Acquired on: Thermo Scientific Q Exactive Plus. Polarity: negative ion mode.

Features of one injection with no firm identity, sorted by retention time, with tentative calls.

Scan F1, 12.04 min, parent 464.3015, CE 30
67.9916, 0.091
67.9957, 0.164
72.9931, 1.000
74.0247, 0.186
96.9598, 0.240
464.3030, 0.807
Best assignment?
By mass alone: 74.0247 C2H4NO2-, 72.9931 C2HO3-. Possible markers: 74.0247 (glycinate). Formula: undetermined. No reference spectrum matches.

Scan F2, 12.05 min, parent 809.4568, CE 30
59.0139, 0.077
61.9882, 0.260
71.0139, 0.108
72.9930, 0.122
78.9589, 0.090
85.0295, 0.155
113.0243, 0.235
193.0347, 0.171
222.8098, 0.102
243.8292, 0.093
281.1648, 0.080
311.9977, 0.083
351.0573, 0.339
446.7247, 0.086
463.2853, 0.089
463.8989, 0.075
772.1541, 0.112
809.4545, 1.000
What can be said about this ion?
By mass alone: 113.0243 C5H5O3-, 85.0295 C4H5O2-, 72.9930 C2HO3-, 71.0139 C3H3O2-, 59.0139 C2H3O2-. Possible markers: 113.0243 (hexuronic acid or hexose fragment). Formula: undetermined. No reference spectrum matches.

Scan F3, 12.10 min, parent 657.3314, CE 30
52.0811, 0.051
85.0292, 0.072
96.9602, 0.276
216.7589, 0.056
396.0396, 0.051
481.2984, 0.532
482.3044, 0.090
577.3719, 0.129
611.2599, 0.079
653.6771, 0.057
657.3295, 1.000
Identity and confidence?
Likely formula C33H54O11S ([M-H]-, ion C33H53O11S-).
Peak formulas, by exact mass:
657.3295 = C33H53O11S- precursor
481.2984 = C27H45O5S-
96.9602 = HO4S-
85.0292 = C4H5O2-
Ranked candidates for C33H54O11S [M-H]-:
CC(C)CCCC(C)C1CCC2C3CC(OS(=O)(=O)O)C4CC(OC5OC(C(=O)O)C(O)C(O)C5O)CCC4(C)C3=CCC12C (in silico), p=0.13
CC(C)C(CCC(C)C1CCC2C3CC=C4CC(OS(=O)(=O)O)CCC4(C)C3CCC12C)OC1OC(C(=O)O)C(O)C(O)C1O, p=0.03
other, p=0.84

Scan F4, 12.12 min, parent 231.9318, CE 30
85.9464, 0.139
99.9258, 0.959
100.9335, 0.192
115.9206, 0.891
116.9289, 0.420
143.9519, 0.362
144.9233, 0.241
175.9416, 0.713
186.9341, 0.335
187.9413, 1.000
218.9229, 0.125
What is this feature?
Reads as inorganic or metal-containing ion.

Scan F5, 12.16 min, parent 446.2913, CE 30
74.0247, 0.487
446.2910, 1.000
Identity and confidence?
Likely formula C26H41NO5 ([M-H]-, ion C26H40NO5-). Likely class: Steroids and steroid derivatives.
Peak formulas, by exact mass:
446.2910 = C26H40NO5- precursor
74.0247 = C2H4NO2-
Ranked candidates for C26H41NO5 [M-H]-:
7-oxo-glycolithocholate, CC(CCC(=O)NCC(=O)O)C1CCC2C3C(=O)CC4CC(O)CCC4(C)C3CCC12C, p=0.23
CC(CCC(=O)NCC(=O)O)C1CCC2C3CCC4CC(O)CCC4(C)C3CC(=O)C12C (in silico), p=0.05
other, p=0.72

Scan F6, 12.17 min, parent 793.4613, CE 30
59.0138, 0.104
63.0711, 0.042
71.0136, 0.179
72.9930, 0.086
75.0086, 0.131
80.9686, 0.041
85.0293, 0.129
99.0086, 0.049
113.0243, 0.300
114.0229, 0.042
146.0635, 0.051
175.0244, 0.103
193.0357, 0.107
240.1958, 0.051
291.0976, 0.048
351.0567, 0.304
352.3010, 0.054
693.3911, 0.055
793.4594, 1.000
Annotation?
By mass alone: 113.0243 C5H5O3-, 99.0086 C4H3O3-, 85.0293 C4H5O2-, 75.0086 C2H3O3-, 72.9930 C2HO3-, 71.0136 C3H3O2-, 59.0138 C2H3O2-. Possible markers: 113.0243 (hexuronic acid or hexose fragment). Formula: undetermined. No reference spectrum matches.

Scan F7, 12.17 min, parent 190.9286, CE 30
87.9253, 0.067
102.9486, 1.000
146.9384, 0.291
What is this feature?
Reads as inorganic or metal-containing ion.

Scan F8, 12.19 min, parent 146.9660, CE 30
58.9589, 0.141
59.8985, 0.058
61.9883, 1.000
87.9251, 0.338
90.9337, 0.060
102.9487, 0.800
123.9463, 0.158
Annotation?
Reads as inorganic or metal-containing ion. The spectrum may be mixed.

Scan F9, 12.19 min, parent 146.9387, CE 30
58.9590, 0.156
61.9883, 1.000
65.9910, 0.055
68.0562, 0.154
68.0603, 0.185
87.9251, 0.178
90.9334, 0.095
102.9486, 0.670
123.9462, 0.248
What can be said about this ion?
Reads as inorganic or metal-containing ion.

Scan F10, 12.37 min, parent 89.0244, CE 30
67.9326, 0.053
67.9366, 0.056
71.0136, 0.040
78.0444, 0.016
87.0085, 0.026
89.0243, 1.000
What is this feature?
Likely formula C3H6O3 ([M-H]-, ion C3H5O3-).

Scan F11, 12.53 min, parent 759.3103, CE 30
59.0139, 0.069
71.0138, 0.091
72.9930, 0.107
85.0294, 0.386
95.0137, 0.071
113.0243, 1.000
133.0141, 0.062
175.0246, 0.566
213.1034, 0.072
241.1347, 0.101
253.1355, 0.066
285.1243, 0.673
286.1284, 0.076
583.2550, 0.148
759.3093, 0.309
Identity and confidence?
By mass alone: 113.0243 C5H5O3-, 95.0137 C5H3O2-, 85.0294 C4H5O2-, 72.9930 C2HO3-, 71.0138 C3H3O2-, 59.0139 C2H3O2-. Possible markers: 113.0243 (hexuronic acid or hexose fragment). Ranked ion formulas (unconfirmed): C36H47N4O14-, score 0.18. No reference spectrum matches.

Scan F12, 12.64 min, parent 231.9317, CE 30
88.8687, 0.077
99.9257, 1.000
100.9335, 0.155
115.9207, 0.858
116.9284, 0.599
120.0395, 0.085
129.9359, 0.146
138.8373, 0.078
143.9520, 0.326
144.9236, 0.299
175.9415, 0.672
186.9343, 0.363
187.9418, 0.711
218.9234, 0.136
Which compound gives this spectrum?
Reads as inorganic or metal-containing ion.

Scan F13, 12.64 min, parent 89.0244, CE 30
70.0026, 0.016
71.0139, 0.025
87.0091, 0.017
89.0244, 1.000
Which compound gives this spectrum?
Likely formula C3H6O3 ([M-H]-, ion C3H5O3-).

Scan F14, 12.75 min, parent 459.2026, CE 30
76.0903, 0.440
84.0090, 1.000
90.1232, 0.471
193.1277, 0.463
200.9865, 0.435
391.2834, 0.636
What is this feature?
Ion formula probably C25H31O8-. This scan alone may not settle the call. Much of the strong signal is not assigned to this ion.

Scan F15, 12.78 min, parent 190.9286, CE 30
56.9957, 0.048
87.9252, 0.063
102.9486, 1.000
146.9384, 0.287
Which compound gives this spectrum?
Reads as inorganic or metal-containing ion.

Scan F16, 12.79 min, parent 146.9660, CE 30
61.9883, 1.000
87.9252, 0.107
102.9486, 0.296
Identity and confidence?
Reads as inorganic or metal-containing ion. This scan alone may not settle the call.
